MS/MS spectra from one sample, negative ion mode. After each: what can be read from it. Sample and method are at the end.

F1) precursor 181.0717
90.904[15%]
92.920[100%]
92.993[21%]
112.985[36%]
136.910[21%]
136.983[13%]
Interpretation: Tentative composition C6H13O6-. This spectrum alone may not be enough to confirm it. Much of the strong signal is not assigned to this ion. The spectrum may be mixed. RT 0.1 min. Energy setting: 35.

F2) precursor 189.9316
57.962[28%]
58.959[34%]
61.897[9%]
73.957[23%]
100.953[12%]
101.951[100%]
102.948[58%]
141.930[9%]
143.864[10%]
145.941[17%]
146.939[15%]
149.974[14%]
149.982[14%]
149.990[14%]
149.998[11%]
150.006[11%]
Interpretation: Likely inorganic or metal-containing ion. RT 0.1 min. Energy setting: 35.

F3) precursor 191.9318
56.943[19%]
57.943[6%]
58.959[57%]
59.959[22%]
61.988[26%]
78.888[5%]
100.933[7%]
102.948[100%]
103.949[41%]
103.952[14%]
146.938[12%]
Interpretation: Likely inorganic or metal-containing ion. The spectrum may be mixed. RT 0.1 min. Energy setting: 35.

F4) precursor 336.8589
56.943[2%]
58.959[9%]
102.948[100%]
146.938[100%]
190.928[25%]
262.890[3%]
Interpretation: Likely inorganic or metal-containing ion. RT 0.1 min. Energy setting: 35.

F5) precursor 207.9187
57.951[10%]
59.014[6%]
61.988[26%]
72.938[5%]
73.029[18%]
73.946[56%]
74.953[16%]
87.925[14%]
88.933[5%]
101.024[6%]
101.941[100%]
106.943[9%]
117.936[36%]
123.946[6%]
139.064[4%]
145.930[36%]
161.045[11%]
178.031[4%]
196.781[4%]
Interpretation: Likely inorganic or metal-containing ion. The spectrum may be mixed. RT 0.1 min. Energy setting: 35.

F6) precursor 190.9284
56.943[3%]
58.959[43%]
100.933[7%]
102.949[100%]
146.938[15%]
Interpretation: Likely inorganic or metal-containing ion. RT 0.0 min. Energy setting: 35.

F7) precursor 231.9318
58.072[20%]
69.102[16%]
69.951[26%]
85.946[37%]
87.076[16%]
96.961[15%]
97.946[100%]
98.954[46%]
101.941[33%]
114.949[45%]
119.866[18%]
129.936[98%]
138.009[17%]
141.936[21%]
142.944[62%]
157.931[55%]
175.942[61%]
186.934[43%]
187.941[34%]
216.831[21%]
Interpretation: Likely inorganic or metal-containing ion. RT 0.1 min. Energy setting: 35.

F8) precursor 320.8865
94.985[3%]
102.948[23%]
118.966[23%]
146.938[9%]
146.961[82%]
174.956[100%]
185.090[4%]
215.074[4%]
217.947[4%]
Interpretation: Likely inorganic or metal-containing ion. RT 0.1 min. Energy setting: 35.

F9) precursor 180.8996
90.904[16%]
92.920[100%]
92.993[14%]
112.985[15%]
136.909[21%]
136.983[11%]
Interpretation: Likely inorganic or metal-containing ion. The spectrum may be mixed. RT 0.1 min. Energy setting: 35.

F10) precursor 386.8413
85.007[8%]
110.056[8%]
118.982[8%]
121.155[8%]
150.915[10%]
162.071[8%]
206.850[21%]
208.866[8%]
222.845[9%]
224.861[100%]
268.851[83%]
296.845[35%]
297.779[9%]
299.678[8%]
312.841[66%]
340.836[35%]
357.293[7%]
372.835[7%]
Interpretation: Likely inorganic or metal-containing ion. RT 0.1 min. Energy setting: 35.

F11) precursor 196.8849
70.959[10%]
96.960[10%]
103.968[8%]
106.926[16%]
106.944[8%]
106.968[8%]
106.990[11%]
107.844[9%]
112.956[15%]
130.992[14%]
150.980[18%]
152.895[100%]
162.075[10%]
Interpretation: Likely inorganic or metal-containing ion. RT 0.1 min. Energy setting: 35.

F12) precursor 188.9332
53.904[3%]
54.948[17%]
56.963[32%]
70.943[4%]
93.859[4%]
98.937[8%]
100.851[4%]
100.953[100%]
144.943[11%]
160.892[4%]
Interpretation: Likely inorganic or metal-containing ion. RT 0.1 min. Energy setting: 35.

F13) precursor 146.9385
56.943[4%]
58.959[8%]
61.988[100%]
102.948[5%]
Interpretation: Likely iron adduct ion: FeC2H3O4-. A better scan would help confirm this. RT 0.0 min. Energy setting: 35.

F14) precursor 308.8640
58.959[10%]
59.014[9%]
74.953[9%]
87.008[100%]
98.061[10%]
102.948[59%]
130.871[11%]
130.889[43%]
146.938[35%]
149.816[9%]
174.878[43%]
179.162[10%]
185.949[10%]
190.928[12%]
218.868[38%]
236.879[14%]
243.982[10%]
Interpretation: Likely inorganic or metal-containing ion. RT 0.1 min. Energy setting: 35.

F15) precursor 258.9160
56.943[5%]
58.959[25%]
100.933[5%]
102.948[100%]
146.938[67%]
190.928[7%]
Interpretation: Likely inorganic or metal-containing ion. RT 0.0 min. Energy setting: 35.

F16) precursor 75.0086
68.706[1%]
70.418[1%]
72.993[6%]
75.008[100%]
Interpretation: The ion is C2H3O3-. A better scan would help confirm this. RT 0.0 min. Energy setting: 35.

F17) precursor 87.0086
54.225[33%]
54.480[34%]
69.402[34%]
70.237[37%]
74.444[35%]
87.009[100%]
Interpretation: Tentative composition C3H3O3-. This ion alone may not settle the call. Much of the strong signal is not assigned to this ion. RT 0.0 min. Energy setting: 35.

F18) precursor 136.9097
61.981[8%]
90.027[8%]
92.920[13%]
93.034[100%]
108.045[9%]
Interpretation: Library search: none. Formula: undetermined. Mass differences fit CO2 to 92.920. RT 0.1 min. Energy setting: 35.

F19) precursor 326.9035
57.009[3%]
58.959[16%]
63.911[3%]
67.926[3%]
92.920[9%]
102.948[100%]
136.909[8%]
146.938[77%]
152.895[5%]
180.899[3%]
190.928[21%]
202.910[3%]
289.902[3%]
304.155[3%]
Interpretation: Likely inorganic or metal-containing ion. RT 0.1 min. Energy setting: 35.

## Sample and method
Source: Homo sapiens
Acquired on: Thermo Fusion Tribrid Orbitrap
Sample metadata: material: colon biopsy; clinical group: ulcerative colitis; treatment: before FMT-AID; factor: Pre-FMT; sample source: Biopsy; chromatography: Reversed phase; ACQUITY UPLC CSH C18 (100 x 1 mm, 1.7 um)
Study: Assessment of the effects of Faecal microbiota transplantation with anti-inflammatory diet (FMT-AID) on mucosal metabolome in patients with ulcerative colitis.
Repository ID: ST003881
